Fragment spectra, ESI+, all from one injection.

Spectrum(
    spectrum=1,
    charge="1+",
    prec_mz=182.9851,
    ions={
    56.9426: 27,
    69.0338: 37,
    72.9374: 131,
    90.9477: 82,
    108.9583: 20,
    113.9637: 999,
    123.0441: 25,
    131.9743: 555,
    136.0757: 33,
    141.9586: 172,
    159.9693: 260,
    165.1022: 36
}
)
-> Likely inorganic or metal-containing ion. Retention time: 0.9 min.

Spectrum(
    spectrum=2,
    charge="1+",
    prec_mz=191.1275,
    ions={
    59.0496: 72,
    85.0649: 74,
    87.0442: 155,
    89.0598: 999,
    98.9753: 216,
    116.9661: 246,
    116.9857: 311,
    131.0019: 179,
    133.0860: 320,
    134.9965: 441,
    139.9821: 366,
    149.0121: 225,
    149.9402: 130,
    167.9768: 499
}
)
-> C9H19O4+; most likely C9H18O4 as [M+H]+. No structure assigned. Much of the strong signal is not assigned to this ion. Retention time: 0.9 min.

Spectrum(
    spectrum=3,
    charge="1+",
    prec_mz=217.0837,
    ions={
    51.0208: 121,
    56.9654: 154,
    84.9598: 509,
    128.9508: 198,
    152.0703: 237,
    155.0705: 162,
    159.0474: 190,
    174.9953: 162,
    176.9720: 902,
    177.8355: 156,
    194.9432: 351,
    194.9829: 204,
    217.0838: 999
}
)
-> Tentative composition C8H18KO4+. This ion alone may not settle the call. Retention time: 0.9 min.

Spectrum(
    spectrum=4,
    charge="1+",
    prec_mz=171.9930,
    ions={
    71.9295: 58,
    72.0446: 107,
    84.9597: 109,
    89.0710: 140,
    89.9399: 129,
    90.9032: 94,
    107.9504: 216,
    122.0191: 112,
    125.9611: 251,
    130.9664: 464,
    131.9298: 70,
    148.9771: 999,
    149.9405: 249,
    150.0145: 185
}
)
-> Likely inorganic or metal-containing ion. Retention time: 0.9 min.

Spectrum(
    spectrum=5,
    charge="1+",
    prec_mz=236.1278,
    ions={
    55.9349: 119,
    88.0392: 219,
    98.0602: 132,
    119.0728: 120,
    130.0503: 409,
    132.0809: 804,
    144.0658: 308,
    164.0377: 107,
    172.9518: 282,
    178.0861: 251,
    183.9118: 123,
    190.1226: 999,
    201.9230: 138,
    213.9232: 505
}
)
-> [M+H]+ of C13H17NO3; best candidate, uncertain: 2-(3-oxobutylamino)-3-phenylpropanoic acid, CC(=O)CCNC(Cc1ccccc1)C(=O)O. Class: Carboxylic acids and derivatives. Retention time: 0.9 min.
Peak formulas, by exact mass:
  m/z 190.1226 C12H16NO+
  m/z 178.0861 C10H12NO2+
  m/z 144.0658 C6H10NO3+
  m/z 132.0809 C9H10N+
  m/z 130.0503 C5H8NO3+
  m/z 119.0728 C8H9N+•
  m/z 98.0602 C5H8NO+
  m/z 88.0392 C3H6NO2+
Chance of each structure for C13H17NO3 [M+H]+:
  2-(3-oxobutylamino)-3-phenylpropanoic acid, CC(=O)CCNC(Cc1ccccc1)C(=O)O 0.58
  other 0.42

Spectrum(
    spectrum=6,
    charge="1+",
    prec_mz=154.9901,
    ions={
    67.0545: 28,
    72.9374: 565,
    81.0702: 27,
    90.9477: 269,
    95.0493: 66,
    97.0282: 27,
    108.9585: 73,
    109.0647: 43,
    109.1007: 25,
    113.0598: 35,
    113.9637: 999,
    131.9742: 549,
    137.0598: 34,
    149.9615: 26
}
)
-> Likely inorganic or metal-containing ion. Retention time: 0.9 min.

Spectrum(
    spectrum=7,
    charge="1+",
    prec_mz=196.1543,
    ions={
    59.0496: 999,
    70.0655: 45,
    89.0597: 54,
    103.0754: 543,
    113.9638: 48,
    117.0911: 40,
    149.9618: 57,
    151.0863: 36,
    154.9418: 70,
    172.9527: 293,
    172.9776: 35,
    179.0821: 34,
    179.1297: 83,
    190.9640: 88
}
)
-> [M+NH4]+ of C8H18O4; probably 2-(2-(2-ethoxyethoxy)ethoxy)ethanol, COCCOCCOCCOC or a near isomer. Class: Organooxygen compounds. Retention time: 0.9 min.
Peak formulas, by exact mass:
  m/z 103.0754 C5H11O2+
  m/z 89.0597 C4H9O2+
  m/z 59.0496 C3H7O+
Chance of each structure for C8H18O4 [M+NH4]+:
  2-(2-(2-ethoxyethoxy)ethoxy)ethanol, COCCOCCOCCOC 0.49
  1-[2-(2-methoxyethoxy)ethoxy]propan-2-ol, COCCOCCOCC(C)O 0.04
  other 0.47

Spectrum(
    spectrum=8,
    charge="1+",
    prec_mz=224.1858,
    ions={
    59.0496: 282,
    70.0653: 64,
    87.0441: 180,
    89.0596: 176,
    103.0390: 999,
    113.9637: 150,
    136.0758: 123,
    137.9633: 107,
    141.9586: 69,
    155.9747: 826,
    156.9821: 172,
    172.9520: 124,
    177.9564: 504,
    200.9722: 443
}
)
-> Tentative composition C10H26NO4+. This spectrum alone may not be enough to confirm it. Much of the strong signal is not assigned to this ion. Retention time: 0.9 min.

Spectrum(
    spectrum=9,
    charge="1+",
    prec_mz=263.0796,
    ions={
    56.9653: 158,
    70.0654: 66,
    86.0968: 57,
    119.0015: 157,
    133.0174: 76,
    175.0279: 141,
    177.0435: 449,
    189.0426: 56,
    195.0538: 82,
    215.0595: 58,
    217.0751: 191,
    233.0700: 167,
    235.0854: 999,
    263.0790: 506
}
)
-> Likely metal adduct ion. Retention time: 0.9 min.

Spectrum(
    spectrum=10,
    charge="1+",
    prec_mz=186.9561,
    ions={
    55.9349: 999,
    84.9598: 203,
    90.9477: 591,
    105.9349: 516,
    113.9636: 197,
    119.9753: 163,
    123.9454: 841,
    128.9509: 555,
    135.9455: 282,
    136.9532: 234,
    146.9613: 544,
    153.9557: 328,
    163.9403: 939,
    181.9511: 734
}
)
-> Likely inorganic or metal-containing ion. Retention time: 1.0 min.

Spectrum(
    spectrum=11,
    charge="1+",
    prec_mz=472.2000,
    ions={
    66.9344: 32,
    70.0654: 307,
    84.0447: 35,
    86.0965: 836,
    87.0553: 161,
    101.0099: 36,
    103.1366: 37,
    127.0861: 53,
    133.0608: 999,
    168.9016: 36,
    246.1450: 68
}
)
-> By mass alone: 87.0553 C3H7N2O+, 86.0965 C5H12N+, 70.0654 C4H8N+. Possible markers: 86.0965 (leucine or isoleucine immonium), 70.0654 (proline immonium). No formula scored well. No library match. Retention time: 1.0 min.

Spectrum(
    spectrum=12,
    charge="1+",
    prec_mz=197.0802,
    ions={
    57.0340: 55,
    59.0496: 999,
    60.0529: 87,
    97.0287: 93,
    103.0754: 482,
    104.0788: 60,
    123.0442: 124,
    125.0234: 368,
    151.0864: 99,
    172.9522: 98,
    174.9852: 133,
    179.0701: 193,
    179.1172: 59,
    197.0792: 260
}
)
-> Tentative composition C10H13O4+. Retention time: 1.0 min.
Peak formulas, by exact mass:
  m/z 197.0792 precursor
  m/z 179.0701 C10H11O3+
  m/z 125.0234 C6H5O3+
  m/z 123.0442 C7H7O2+
  m/z 97.0287 C5H5O2+
  m/z 59.0496 C3H7O+
  m/z 57.0340 C3H5O+

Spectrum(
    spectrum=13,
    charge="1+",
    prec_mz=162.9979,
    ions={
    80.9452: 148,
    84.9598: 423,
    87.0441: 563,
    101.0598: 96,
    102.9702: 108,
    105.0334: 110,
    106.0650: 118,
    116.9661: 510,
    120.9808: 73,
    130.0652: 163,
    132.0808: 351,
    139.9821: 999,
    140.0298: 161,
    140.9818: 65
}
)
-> Likely inorganic or metal-containing ion. This scan alone may not settle the call. Retention time: 1.0 min.

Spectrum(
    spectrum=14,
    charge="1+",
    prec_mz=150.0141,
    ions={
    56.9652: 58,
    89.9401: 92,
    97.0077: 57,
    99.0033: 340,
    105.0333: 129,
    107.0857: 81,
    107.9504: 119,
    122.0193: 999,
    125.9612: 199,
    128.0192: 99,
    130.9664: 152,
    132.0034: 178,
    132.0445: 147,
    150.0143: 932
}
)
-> Neutral losses: H2O to 132.0034, CO to 122.0193. No formula scored well. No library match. Retention time: 1.0 min.

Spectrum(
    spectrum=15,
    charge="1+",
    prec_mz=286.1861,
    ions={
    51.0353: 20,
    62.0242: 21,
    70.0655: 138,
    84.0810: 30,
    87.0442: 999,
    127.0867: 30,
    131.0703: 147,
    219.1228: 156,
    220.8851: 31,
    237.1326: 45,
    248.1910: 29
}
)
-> Tentative composition C11H28NO7+. Retention time: 1.0 min.
Peak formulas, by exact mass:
  m/z 237.1326 C10H21O6+
  m/z 219.1228 C10H19O5+
  m/z 131.0703 C6H11O3+
  m/z 87.0442 C4H7O2+
Chance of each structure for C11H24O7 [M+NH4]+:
  COC(O)COCCOCCOCCOCCO 0.15
  other 0.85

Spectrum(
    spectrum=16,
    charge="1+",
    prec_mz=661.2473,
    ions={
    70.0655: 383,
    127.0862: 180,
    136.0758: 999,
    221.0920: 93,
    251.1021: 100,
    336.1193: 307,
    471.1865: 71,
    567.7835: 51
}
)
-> By mass alone: 136.0758 C8H10NO+, 70.0655 C4H8N+. Possible markers: 136.0758 (tyrosine immonium), 70.0655 (proline immonium). No formula scored well. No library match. Retention time: 1.0 min.

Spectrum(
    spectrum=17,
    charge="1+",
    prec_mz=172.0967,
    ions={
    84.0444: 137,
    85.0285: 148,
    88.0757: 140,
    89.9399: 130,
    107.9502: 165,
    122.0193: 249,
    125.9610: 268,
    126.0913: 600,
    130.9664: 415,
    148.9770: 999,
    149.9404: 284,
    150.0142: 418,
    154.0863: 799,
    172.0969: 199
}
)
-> C8H14NO3+; most likely C8H13NO3 as [M+H]+. No structure assigned. Much of the strong signal is not assigned to this ion. Retention time: 1.1 min.

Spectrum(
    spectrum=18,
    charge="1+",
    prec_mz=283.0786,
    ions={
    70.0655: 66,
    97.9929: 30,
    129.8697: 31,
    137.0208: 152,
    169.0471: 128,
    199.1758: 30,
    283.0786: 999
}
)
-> Neutral losses: C6H10O4 to 137.0208. By mass alone: 70.0655 C4H8N+. Possible markers: 70.0655 (proline immonium). No formula scored well. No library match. Retention time: 1.1 min.

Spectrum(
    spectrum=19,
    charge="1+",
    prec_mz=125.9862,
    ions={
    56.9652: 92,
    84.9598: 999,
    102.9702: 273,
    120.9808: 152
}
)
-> Likely calcium adduct ion: CaC3H4NO2+. Retention time: 1.1 min.

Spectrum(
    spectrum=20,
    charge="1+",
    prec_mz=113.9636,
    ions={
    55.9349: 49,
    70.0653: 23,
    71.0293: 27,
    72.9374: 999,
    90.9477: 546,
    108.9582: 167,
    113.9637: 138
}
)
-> Likely iron adduct ion: FeC2H4NO+. Retention time: 1.1 min.

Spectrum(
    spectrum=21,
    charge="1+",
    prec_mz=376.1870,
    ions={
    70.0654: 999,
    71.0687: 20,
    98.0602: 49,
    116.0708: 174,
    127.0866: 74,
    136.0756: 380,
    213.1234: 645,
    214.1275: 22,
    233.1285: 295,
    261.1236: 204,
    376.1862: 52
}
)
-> [M+H]+ of C19H25N3O5; probably Tyr-Pro-Pro, NC(Cc1ccc(O)cc1)C(=O)N1CCCC1C(=O)N1CCCC1C(=O)O or a near isomer. Class: Polypeptides. Retention time: 1.1 min.
Peak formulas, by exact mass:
  m/z 376.1862 precursor
  m/z 261.1236 C14H17N2O3+
  m/z 233.1285 C13H17N2O2+
  m/z 213.1234 C10H17N2O3+
  m/z 136.0756 C8H10NO+
  m/z 127.0866 C6H11N2O+
  m/z 116.0708 C5H10NO2+
  m/z 98.0602 C5H8NO+
  m/z 70.0654 C4H8N+
Chance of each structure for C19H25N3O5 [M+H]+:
  Tyr-Pro-Pro, NC(Cc1ccc(O)cc1)C(=O)N1CCCC1C(=O)N1CCCC1C(=O)O 0.75
  other 0.25

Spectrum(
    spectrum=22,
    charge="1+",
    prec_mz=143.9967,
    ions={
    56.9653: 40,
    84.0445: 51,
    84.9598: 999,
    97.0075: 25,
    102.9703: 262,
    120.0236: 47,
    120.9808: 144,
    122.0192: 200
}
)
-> Likely inorganic or metal-containing ion. Retention time: 1.1 min.

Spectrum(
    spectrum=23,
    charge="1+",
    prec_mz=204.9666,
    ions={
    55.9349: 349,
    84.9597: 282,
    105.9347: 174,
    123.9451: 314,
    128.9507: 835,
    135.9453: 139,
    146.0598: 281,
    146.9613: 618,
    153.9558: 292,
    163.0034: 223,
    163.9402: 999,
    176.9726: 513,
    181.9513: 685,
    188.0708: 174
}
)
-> Likely inorganic or metal-containing ion. Retention time: 1.1 min.

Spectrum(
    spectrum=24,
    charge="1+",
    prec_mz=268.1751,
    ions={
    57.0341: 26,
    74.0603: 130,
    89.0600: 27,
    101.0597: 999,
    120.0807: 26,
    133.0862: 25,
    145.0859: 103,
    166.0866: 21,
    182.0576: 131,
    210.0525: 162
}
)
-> [M+NH4]+ of C11H22O6; best candidate, uncertain: 2-[2-[2-(2-hydroxyethoxy)ethoxy]ethoxy]ethyl propanoate, CCC(=O)OCCOCCOCCOCCO. Retention time: 1.2 min.
Peak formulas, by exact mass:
  m/z 145.0859 C7H13O3+
  m/z 101.0597 C5H9O2+
Chance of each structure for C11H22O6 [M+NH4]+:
  2-[2-[2-(2-hydroxyethoxy)ethoxy]ethoxy]ethyl propanoate, CCC(=O)OCCOCCOCCOCCO 0.65
  other 0.35

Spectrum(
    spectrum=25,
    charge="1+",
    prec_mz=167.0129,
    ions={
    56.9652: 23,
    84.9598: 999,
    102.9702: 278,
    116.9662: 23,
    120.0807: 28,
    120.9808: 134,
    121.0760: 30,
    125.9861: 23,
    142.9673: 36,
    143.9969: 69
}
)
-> Likely inorganic or metal-containing ion. Retention time: 1.2 min.

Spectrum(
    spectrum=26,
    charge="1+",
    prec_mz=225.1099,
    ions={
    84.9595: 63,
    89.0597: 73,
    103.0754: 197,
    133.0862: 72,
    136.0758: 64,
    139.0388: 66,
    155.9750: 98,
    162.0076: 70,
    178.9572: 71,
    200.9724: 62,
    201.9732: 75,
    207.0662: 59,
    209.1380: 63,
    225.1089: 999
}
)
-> By mass alone: 133.0862 C6H13O3+, 103.0754 C5H11O2+, 89.0597 C4H9O2+. Possible markers: 133.0862 (polyethylene glycol unit), 89.0597 (polyethylene glycol unit). No formula scored well. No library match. Retention time: 1.2 min.

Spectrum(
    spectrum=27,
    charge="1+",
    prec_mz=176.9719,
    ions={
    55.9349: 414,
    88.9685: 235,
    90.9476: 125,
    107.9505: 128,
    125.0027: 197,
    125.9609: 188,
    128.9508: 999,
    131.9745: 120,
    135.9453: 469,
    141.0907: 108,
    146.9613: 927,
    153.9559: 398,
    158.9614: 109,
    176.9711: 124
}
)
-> Likely inorganic or metal-containing ion. Retention time: 1.2 min.

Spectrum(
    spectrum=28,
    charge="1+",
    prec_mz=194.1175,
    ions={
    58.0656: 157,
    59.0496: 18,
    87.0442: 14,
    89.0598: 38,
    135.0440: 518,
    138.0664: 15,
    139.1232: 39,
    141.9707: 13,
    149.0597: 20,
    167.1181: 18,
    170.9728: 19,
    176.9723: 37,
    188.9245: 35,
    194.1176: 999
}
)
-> [M]+ of C11H16NO2; best candidate, uncertain: (4-carboxyphenyl)methyl-trimethylazanium, C[N+](C)(C)Cc1ccc(C(=O)O)cc1. Retention time: 1.2 min.
Peak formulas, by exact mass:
  m/z 194.1176 precursor
  m/z 135.0440 C8H7O2+
  m/z 58.0656 C3H8N+
Chance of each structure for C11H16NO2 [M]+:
  (4-carboxyphenyl)methyl-trimethylazanium, C[N+](C)(C)Cc1ccc(C(=O)O)cc1 0.54
  (3-carboxyphenyl)methyl-trimethylazanium, C[N+](C)(C)Cc1cccc(C(=O)O)c1 0.06
  other 0.40

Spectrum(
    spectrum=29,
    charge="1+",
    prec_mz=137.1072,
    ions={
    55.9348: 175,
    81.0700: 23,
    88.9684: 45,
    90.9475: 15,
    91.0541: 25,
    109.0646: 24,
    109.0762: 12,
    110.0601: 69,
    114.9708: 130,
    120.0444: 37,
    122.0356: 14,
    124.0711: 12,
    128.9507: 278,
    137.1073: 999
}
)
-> Tentative composition C8H13N2+. This spectrum alone may not be enough to confirm it. Retention time: 1.2 min.

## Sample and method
Organism or sample type: Homo sapiens
Instrument: Q Exactive
Preparation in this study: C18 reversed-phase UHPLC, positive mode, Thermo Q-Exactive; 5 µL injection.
Time: 16:00
Method: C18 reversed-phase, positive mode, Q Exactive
Project: SEED - - part 1 Jan 2018
